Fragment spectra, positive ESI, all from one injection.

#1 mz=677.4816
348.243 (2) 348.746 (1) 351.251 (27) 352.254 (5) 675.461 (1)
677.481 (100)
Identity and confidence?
C34H70NaO11+; most likely C34H70O11 as [M+Na]+. No structure assigned. Another ion of the same compound would help confirm this. Estimated probability 0.76. Observed at 299 s.

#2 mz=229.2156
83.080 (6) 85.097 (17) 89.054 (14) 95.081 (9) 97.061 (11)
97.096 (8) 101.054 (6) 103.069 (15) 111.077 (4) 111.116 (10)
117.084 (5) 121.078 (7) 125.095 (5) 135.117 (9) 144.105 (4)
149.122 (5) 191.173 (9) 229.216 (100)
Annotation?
Ion formula probably C14H29O2+. Observed at 306 s.

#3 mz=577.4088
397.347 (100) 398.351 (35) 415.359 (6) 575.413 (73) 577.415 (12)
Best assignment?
Ion formula probably C34H57O7+. This scan alone may not settle the call. Estimated probability 0.78. Observed at 307 s.
Possible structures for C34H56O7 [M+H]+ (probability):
0.16 CC1CCC2(CC3CC4C5CCC6CC(OC7OC(CO)C(O)C(O)C7O)CCC6(C)C5CCC4(C)C3C2C)OC1
0.10 CC(C)C(C)CCC(C)C1CCC2C3CC=C4CC(OC5OC(CO)C(O)C(O)C5O)CCC4(C)C3C(=O)CC12C
0.74 something else
Annotated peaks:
415.359 C28H47O2+
397.347 C28H45O+

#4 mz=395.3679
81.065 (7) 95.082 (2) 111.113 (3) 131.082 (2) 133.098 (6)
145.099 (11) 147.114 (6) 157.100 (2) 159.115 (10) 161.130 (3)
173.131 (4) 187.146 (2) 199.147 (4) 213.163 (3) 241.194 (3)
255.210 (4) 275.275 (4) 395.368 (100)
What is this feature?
Ion formula probably C29H47+. Observed at 310 s.

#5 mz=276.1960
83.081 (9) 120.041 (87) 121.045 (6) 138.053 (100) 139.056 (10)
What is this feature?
Ion formula C17H26NO2+; adduct and structure open. Much of the strong signal is not assigned to this ion. Observed at 313 s.

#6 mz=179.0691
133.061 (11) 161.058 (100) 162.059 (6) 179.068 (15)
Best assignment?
[M+H]+ of C10H10O3; a weak lead is 4-Methoxycinnamic acid, COc1ccc(C=CC(=O)O)cc1 or something close to it. Likely class: Cinnamic acids and derivatives. Estimated probability 0.61. Observed at 313 s.
Possible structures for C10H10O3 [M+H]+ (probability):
0.36 4-Methoxycinnamic acid, COc1ccc(C=CC(=O)O)cc1
0.64 something else
Annotated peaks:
179.068 precursor
161.058 C10H9O2+ (loss of H2O)

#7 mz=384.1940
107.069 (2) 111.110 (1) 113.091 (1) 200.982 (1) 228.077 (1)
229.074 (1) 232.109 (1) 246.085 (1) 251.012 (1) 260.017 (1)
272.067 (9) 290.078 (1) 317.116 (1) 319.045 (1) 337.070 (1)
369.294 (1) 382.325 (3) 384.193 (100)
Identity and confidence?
[M+Na]+ of C24H27NO2; best candidate, uncertain: Octocrylene, CCCCC(CC)COC(=O)C(C#N)=C(c1ccccc1)c1ccccc1. This scan alone may not settle the call. Estimated probability 0.68. Observed at 314 s.
Possible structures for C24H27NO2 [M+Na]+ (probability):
0.68 Octocrylene, CCCCC(CC)COC(=O)C(C#N)=C(c1ccccc1)c1ccccc1
0.04 octan-2-yl 2-cyano-3,3-diphenylprop-2-enoate, CCCCCCC(C)OC(=O)C(C#N)=C(c1ccccc1)c1ccccc1
0.28 something else
Annotated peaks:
384.193 precursor
272.067 C16H11NNaO2+
246.085 C15H13NNaO+

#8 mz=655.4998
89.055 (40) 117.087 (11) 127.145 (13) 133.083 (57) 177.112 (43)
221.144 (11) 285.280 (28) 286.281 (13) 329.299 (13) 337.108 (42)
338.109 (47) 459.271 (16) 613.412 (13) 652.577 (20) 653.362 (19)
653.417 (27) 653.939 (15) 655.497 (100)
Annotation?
C34H71O11+; most likely C34H70O11 as [M+H]+. No structure assigned. Observed at 316 s.

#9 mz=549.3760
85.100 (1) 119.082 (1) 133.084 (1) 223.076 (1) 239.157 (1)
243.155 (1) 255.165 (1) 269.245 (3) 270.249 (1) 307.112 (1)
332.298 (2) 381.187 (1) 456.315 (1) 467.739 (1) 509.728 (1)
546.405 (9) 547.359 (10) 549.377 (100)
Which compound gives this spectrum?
Ion formula probably C32H53O7+. This scan alone may not settle the call. Observed at 316 s.

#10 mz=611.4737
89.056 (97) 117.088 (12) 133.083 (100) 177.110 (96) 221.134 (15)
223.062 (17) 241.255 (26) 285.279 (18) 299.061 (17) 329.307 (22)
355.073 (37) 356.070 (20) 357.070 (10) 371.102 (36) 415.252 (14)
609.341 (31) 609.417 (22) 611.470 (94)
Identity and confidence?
Ion formula probably C32H67O10+. Much of the strong signal is not assigned to this ion. Observed at 317 s.

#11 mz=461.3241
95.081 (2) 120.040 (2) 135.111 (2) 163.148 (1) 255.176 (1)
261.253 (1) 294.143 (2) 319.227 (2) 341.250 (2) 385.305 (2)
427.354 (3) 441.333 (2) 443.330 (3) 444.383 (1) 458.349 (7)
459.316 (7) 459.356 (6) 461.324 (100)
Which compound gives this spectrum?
Ion formula probably C28H45O5+. This scan alone may not settle the call. Observed at 317 s.

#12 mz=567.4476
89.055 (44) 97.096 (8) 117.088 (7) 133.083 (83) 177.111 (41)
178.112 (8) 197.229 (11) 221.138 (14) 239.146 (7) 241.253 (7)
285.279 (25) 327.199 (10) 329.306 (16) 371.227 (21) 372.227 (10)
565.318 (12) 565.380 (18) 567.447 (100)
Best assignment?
Ion formula C30H63O9+; adduct and structure open. This scan alone may not settle the call. Observed at 318 s.

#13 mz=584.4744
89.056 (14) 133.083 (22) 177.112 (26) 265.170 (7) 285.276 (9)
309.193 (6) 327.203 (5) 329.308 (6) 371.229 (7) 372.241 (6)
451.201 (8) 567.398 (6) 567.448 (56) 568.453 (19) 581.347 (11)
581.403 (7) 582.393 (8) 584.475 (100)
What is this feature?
Ion formula probably C30H66NO9+. This scan alone may not settle the call. Observed at 318 s.

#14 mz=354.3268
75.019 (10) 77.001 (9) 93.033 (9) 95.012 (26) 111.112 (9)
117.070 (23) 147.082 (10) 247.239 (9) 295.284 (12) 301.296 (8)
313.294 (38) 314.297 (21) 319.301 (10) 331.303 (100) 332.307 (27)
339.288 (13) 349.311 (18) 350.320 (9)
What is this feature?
Fragments with one fitting formula: 117.070 C9H9+. Observed at 318 s.

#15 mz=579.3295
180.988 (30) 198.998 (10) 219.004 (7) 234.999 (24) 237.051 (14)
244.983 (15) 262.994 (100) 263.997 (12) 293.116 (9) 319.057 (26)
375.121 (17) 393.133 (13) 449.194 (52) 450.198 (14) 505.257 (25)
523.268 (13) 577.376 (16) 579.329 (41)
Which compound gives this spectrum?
C28H52O10P+; most likely C28H51O10P as [M+H]+. No structure assigned. Another ion of the same compound would help confirm this. Estimated probability 0.73. Observed at 319 s.
Annotated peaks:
579.329 precursor
523.268 C24H44O10P+ (loss of C4H8)
505.257 C24H42O9P+ (loss of C4H10O)
449.194 C20H34O9P+
393.133 C16H26O9P+
244.983 C8H6O7P+
198.998 C4H8O7P+
180.988 C4H6O6P+

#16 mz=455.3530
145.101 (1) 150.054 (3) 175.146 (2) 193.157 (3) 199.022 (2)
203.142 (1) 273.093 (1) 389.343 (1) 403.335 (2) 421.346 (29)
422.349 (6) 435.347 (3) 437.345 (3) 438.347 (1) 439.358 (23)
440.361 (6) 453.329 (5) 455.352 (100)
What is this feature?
Ion formula probably C30H47O3+. This scan alone may not settle the call. Observed at 319 s.

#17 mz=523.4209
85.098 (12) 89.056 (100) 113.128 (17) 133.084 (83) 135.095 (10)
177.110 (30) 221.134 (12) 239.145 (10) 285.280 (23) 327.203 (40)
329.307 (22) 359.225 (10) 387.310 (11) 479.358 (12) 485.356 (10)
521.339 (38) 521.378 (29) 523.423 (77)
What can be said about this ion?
Ion formula probably C28H59O8+. Observed at 319 s.

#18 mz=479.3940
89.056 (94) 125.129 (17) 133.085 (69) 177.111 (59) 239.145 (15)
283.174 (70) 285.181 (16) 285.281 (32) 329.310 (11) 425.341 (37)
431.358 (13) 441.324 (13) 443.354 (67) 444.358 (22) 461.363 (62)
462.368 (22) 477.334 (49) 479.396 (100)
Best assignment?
C26H55O7+; most likely C26H54O7 as [M+H]+. No structure assigned. Observed at 320 s.

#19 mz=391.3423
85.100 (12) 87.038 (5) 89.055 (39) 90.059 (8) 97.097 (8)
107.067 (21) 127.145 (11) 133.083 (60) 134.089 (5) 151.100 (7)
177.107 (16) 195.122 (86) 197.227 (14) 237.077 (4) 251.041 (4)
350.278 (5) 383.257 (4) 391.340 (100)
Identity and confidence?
Ion formula probably C22H47O5+. This scan alone may not settle the call. Observed at 321 s.

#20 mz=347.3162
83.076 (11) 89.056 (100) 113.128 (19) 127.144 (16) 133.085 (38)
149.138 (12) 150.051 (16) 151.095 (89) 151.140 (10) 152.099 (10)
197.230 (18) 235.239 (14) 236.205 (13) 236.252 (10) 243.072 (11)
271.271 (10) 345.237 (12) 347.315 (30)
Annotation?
C20H43O4+; most likely C20H42O4 as [M+H]+. No structure assigned. Observed at 321 s.

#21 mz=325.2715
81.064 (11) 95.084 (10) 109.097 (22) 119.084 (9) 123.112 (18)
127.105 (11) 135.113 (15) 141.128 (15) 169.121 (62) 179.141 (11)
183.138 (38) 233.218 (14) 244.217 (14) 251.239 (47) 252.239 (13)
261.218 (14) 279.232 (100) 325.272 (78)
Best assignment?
Ion formula probably C20H37O3+. This scan alone may not settle the call. Estimated probability 0.79. Observed at 322 s.
Annotated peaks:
325.272 precursor
279.232 C18H31O2+ (loss of C2H6O)
261.218 C18H29O+ (loss of C2H8O2)
183.138 C11H19O2+
179.141 C12H19O+
169.121 C10H17O2+
141.128 C9H17O+
119.084 C9H11+
95.084 C7H11+

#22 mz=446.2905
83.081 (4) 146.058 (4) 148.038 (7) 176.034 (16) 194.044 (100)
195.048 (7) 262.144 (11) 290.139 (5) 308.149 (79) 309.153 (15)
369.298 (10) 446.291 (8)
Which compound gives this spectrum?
Ranked ion formulas (unconfirmed): C26H40NO5+, score 0.54; C23H44NO5S+, score 0.11. If C26H40NO5+: assigned ions: 308.149 C16H22NO5+, 290.139 C16H20NO4+, 262.144 C15H20NO3+, 194.044 C9H8NO4+, 176.034 C9H6NO3+, 148.038 C8H6NO2+, 146.058 C9H8NO+. Observed at 323 s.

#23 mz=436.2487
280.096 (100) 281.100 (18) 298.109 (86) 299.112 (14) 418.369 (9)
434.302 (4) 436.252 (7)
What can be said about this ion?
C27H34NO4+; most likely C27H33NO4 as [M+H]+. No structure assigned. Estimated probability 0.72. Observed at 325 s.
Possible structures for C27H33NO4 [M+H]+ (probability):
0.18 COc1ccc(N2C(=O)c3ccccc3C2CC(=O)OC2CC(C)CCC2C(C)C)cc1
0.08 CC1CCC(C(C)C)C(OC(=O)c2cccc(N3C(=O)C4C5C=CC(CC5)C4C3=O)c2)C1 (in silico)
0.74 something else
Annotated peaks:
298.109 C17H16NO4+
280.096 C17H14NO3+

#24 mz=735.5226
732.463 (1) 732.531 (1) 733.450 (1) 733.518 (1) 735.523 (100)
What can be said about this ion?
Ion formula probably C37H76NaO12+. Another ion of the same compound would help confirm this. Observed at 326 s.

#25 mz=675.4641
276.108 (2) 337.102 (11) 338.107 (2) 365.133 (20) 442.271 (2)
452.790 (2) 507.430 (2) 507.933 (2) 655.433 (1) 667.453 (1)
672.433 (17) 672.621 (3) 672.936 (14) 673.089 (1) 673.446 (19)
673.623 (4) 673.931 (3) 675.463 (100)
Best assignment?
Ranked ion formulas (unconfirmed): C43H63O6+, score 0.13. Observed at 326 s.

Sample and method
Organism: Homo sapiens
Mass spectrometer: maXis
Title: DrugMetabolism
